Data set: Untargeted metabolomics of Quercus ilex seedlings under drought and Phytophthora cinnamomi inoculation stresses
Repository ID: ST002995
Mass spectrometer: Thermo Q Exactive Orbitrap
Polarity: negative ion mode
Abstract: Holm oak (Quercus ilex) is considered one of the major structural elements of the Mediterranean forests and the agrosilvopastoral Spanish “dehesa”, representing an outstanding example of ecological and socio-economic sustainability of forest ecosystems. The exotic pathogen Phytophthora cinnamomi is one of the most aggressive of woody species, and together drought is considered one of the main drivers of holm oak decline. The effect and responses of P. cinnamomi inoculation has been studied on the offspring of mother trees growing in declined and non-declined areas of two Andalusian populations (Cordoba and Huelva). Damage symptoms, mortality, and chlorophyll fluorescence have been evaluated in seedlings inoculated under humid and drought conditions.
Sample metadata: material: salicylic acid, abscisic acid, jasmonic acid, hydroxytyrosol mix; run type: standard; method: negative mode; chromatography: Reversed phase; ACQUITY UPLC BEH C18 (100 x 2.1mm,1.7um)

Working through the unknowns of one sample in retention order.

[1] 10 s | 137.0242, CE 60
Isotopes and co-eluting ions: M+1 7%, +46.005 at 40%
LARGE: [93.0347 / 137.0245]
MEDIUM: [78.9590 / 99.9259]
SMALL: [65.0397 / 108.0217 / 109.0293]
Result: Main product ions: 109.0293 C6H5O2-, 93.0347 C6H5O-, 65.0397 C5H5-. C7H5O3-; most likely C7H6O3 as [M-H]-. No structure assigned. Class: Benzene and substituted derivatives. Confidence 0.98.
Candidates for C7H6O3 [M-H]-, with the chance of each: 30% Salicylic acid, O=C(O)c1ccccc1O; 7% 4-Hydroxybenzoic acid, O=C(O)c1ccc(O)cc1; 4% 3,4-Dihydroxybenzaldehyde, O=Cc1ccc(O)c(O)c1; 59% none of these

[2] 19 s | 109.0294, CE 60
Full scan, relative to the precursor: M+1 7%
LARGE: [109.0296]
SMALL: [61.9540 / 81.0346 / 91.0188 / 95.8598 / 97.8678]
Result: [M-H]- of C6H6O2; a weak lead is Catechol, Oc1ccccc1O or something close to it. Confidence 0.52.
Candidates for C6H6O2 [M-H]-, with the chance of each: 41% Catechol, Oc1ccccc1O; 10% hydroxycyclohexa-2,5-dienone, O=C1C=CCC=C1O; 7% 2,4-Hexadienedial, O=CC=CC=CC=O; 6% Hydroquinone, Oc1ccc(O)cc1; 36% none of these

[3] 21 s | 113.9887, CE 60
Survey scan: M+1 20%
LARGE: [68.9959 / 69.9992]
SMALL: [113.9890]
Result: [M-H]- of C2HF3O2, probably Trifluoroacetic acid, O=C(O)C(F)(F)F. Class: Carboxylic acids and derivatives. What was isolated is the M+1 isotope of that ion. Confidence 0.75.

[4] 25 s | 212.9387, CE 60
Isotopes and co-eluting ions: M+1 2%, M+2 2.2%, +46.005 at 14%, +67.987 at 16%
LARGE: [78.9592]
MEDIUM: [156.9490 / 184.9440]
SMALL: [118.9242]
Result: Likely inorganic or metal-containing ion. Confidence 0.80.

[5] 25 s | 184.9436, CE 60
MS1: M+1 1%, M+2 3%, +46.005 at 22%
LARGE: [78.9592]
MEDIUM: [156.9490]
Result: Likely inorganic or metal-containing ion. Confidence 0.80.

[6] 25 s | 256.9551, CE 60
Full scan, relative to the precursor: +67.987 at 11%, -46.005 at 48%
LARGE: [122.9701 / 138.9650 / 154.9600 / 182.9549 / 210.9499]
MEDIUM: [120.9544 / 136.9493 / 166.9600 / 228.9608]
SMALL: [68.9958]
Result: Likely inorganic or metal-containing ion. Confidence 0.80.

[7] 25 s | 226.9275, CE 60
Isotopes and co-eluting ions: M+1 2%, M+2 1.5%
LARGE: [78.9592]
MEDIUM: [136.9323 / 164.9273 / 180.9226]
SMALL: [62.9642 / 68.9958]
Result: Likely inorganic or metal-containing ion. Confidence 0.80.

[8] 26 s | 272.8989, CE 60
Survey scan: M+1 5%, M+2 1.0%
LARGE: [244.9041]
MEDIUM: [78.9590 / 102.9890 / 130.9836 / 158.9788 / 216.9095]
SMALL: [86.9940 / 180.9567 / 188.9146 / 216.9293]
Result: Likely inorganic or metal-containing ion. Confidence 0.80.

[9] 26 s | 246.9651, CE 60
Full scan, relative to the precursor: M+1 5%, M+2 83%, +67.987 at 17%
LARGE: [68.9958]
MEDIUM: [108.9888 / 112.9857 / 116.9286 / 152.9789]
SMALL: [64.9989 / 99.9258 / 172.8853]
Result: Likely inorganic or metal-containing ion. Confidence 0.80.

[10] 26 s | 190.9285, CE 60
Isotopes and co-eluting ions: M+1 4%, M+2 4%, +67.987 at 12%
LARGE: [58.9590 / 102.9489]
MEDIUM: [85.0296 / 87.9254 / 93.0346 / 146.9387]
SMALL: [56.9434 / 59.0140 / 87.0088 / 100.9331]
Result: Likely inorganic or metal-containing ion. Confidence 0.80.

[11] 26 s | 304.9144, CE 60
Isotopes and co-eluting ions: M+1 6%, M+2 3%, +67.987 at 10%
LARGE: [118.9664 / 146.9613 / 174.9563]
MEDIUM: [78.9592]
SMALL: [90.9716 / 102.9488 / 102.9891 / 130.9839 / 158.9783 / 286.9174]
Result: Likely inorganic or metal-containing ion. Confidence 0.80.

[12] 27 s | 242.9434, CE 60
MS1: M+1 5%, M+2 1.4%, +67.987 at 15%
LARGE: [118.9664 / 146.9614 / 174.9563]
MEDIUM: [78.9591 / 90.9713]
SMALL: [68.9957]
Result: Likely inorganic or metal-containing ion. Confidence 0.80.

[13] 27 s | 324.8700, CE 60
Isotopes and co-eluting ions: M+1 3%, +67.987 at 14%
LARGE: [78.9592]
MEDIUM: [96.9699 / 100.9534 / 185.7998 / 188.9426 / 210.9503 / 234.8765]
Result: Likely inorganic or metal-containing ion. Confidence 0.80.

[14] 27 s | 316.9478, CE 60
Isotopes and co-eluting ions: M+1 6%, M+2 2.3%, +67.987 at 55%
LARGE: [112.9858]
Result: Likely inorganic or metal-containing ion. Confidence 0.80.

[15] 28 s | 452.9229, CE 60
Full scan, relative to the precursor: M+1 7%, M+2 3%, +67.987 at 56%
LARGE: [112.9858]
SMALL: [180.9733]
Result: Reads as salt cluster ion (C7H7O14Na6-). Confidence 0.96.

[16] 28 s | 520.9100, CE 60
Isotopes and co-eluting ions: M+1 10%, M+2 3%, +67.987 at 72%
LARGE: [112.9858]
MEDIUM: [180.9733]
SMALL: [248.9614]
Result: Likely inorganic or metal-containing ion. Confidence 0.80.

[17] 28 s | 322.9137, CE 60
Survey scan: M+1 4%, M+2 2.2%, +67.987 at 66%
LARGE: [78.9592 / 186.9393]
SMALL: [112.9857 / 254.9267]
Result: Likely inorganic or metal-containing ion. Confidence 0.80.

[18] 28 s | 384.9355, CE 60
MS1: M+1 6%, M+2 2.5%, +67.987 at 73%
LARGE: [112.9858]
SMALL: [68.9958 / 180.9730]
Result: Reads as salt cluster ion (C6O6F9Na2-). Confidence 0.96.

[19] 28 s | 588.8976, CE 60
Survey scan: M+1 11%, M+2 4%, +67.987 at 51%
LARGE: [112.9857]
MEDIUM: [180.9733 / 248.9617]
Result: Likely inorganic or metal-containing ion. Confidence 0.80.

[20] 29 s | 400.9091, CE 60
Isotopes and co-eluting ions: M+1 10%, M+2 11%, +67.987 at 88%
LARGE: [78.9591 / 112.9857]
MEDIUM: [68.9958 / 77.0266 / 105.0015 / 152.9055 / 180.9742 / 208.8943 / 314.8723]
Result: Likely inorganic or metal-containing ion. Confidence 0.80.

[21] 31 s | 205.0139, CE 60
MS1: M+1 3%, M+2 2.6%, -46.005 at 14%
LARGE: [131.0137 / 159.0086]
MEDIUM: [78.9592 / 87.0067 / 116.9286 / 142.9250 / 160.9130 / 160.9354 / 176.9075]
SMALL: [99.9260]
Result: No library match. Formula: undetermined. Losses from the precursor: CH2O2 to 159.0086, C2H2O3 to 131.0137.

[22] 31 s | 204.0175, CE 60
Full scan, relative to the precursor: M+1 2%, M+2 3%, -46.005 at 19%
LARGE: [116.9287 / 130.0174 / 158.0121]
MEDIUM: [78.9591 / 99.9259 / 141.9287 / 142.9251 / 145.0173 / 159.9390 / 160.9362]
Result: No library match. Formula: undetermined. Losses from the precursor: CH2O2 to 158.0121, C2H2O3 to 130.0174.

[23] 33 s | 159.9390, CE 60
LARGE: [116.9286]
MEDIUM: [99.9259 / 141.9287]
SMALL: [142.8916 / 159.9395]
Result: Likely inorganic or metal-containing ion. Confidence 0.80.

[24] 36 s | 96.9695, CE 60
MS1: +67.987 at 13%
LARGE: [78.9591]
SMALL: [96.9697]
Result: Tentative composition H2O4P-. This ion alone may not settle the call. Confidence 0.77.

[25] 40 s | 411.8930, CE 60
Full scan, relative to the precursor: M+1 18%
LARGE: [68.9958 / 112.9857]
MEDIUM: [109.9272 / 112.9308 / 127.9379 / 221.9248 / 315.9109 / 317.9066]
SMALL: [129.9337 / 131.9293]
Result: Likely inorganic or metal-containing ion. Confidence 0.80.

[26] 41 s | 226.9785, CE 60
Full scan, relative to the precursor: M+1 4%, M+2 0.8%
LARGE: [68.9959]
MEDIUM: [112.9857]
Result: Tentative composition C4HF6O4-. Confidence 0.84.

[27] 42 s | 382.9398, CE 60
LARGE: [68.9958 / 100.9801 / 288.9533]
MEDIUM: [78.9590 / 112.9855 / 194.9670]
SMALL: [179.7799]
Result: Likely inorganic or metal-containing ion. Confidence 0.80.

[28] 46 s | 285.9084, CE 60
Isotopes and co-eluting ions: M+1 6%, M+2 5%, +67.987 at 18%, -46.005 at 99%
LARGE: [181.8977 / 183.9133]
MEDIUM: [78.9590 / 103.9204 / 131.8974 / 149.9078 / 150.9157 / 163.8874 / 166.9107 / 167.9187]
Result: Likely inorganic or metal-containing ion. Confidence 0.80.

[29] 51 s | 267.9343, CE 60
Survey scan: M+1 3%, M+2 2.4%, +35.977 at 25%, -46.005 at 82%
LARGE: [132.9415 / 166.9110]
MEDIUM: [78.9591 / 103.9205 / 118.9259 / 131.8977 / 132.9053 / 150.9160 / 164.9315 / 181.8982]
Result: Likely inorganic or metal-containing ion. Confidence 0.80.

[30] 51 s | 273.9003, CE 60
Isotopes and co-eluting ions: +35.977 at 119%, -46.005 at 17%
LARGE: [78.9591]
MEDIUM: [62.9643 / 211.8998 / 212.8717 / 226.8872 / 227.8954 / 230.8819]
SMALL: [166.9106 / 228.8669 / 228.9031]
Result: Likely inorganic or metal-containing ion. Confidence 0.80.

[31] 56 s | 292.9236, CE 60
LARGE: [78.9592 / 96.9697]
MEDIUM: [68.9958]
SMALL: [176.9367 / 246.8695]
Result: Likely inorganic or metal-containing ion. Confidence 0.80.

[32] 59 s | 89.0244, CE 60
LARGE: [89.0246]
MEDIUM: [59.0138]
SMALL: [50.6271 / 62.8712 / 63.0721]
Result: C3H5O3-; most likely C3H6O3 as [M-H]-. No structure assigned. A better scan would help confirm this. Confidence 0.91.
Candidates for C3H6O3 [M-H]-, with the chance of each: 32% Dihydroxyacetone, O=C(CO)CO; 9% 2-methyloxirane-2,3-diol, CC1(O)OC1O; 8% 3-hydroxypropionic acid, O=C(O)CCO; 8% Methoxyacetic acid, COCC(=O)O; 43% none of these

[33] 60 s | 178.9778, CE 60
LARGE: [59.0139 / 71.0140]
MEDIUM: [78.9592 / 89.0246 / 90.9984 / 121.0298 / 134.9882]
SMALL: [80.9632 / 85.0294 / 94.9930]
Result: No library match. Formula: undetermined. The spectrum may be mixed.

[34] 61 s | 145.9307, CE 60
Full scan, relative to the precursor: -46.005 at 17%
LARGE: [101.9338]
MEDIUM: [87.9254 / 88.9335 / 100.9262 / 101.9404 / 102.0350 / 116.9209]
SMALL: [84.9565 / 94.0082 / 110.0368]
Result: Likely inorganic or metal-containing ion. Confidence 0.80.
